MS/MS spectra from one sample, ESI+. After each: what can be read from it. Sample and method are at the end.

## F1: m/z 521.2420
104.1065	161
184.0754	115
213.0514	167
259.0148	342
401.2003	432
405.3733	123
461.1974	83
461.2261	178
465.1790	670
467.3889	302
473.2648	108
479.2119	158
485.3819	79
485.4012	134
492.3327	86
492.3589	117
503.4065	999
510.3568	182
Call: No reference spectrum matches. No formula scored well. Losses from the precursor: C4H8 to 465.1790. Small ions: 104.1065 C5H14NO+. Often a marker: 104.1065 (choline); isomers are possible. It comes off at 2.0 min.

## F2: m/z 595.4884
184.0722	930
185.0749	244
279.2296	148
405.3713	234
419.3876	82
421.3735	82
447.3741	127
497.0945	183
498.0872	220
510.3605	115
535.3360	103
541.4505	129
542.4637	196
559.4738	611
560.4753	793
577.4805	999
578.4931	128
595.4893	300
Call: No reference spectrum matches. No formula scored well. Losses from the precursor: H2O to 577.4805. It comes off at 2.0 min.

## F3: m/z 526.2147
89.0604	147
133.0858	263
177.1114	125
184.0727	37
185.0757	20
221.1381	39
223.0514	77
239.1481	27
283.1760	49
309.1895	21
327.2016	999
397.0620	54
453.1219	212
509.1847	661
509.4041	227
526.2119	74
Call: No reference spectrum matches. No formula scored well. Small ions: 89.0604 C4H9O2+. It comes off at 2.1 min.

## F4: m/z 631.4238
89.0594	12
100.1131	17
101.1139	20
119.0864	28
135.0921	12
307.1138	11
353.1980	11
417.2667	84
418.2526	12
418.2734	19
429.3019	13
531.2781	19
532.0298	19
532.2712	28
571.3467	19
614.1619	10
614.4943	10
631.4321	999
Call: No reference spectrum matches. No formula scored well. Small ions: 119.0864 C9H11+, 100.1131 C6H14N+, 89.0594 C4H9O2+. It comes off at 2.3 min.

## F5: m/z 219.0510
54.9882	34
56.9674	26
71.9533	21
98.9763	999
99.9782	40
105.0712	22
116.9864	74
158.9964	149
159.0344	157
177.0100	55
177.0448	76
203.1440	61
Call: Likely metal adduct ion. It comes off at 2.6 min.

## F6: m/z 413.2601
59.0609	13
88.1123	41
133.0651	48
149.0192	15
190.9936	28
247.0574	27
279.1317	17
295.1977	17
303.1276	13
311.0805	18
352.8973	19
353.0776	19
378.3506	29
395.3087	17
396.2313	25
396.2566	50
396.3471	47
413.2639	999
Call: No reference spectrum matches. No formula scored well. Small ions: 88.1123 C5H14N+, 59.0609 C2H7N2+. It comes off at 3.0 min.

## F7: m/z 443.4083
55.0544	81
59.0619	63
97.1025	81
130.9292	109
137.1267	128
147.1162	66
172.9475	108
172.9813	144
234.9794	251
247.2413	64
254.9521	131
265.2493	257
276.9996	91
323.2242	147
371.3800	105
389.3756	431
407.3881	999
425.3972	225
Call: Tentative composition C27H55O4+. It comes off at 3.0 min.
Peaks:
m/z 55.0544 C4H7+
m/z 147.1162 C11H15+
m/z 389.3756 C27H49O+ loss of 3 H2O
m/z 407.3881 C27H51O2+ loss of 2 H2O
m/z 425.3972 C27H53O3+ loss of H2O

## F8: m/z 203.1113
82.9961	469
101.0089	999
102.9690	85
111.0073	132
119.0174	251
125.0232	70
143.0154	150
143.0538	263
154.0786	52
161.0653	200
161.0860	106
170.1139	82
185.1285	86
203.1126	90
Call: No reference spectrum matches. No formula scored well. Losses from the precursor: C3H6 to 161.0653. It comes off at 3.1 min.

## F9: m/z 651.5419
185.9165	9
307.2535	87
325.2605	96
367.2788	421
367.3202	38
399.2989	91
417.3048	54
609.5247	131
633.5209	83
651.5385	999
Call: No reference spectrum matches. Formula candidates: C35H76N2O6P+, score 0.18. It comes off at 3.3 min.

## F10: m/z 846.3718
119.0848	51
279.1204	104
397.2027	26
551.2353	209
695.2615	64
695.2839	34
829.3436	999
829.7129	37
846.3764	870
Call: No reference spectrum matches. No formula scored well. Losses from the precursor: NH3 to 829.3436. Small ions: 119.0848 C9H11+. It comes off at 3.4 min.

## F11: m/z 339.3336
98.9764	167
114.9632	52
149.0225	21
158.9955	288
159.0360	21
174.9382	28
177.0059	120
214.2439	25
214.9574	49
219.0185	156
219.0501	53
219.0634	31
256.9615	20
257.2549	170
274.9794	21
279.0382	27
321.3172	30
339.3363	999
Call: Ion formula C21H43N2O+; adduct and structure open. It comes off at 3.6 min.

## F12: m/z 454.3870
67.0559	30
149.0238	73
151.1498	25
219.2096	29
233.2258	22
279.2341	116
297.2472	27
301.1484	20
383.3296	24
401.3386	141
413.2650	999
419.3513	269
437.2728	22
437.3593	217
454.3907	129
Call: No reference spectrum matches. No formula scored well. Losses from the precursor: NH3 to 437.3593, H2O + NH3 to 419.3513. It comes off at 3.6 min.

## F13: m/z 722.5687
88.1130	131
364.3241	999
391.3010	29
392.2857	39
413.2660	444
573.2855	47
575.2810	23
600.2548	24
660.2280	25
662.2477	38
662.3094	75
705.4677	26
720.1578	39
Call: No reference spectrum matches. Formula candidates: C39H81NO8P+, score 0.50. Top candidate: [M+H]+ of C39H80NO8P. If C39H81NO8P+: fragments: 413.2660 C19H42O7P+, 88.1130 C5H14N+. It comes off at 3.7 min.

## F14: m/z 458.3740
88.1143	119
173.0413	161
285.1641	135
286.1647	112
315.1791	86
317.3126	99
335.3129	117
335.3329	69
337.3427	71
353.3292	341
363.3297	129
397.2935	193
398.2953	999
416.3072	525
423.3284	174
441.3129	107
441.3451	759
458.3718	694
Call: Tentative composition C26H50NO5+. The selected precursor is its M+2 isotope peak. It comes off at 4.0 min.

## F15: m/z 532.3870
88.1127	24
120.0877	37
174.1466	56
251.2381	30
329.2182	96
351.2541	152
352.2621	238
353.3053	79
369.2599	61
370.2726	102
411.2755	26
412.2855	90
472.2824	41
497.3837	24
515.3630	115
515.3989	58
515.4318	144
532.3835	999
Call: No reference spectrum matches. No formula scored well. Losses from the precursor: NH3 to 515.3630. Small ions: 88.1127 C5H14N+. It comes off at 4.3 min.

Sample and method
Method: reversed phase LC-QTOF
Run type: pooled QC
Dataset: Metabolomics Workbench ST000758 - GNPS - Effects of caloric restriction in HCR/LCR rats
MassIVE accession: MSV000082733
